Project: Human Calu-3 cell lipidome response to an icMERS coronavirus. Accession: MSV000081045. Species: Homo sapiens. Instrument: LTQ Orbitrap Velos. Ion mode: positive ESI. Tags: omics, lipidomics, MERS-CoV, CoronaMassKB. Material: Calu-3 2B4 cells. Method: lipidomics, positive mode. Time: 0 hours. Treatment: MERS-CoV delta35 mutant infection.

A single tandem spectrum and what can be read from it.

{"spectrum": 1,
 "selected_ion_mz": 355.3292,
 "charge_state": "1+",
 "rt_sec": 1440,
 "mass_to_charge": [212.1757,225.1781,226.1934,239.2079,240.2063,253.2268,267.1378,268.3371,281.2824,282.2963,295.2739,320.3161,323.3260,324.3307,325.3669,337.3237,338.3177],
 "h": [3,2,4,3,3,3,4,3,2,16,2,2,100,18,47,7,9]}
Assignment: Tentative composition C21H43N2O2+. A better scan would help confirm this. Some main peaks are unassigned, so the spectrum may be mixed.
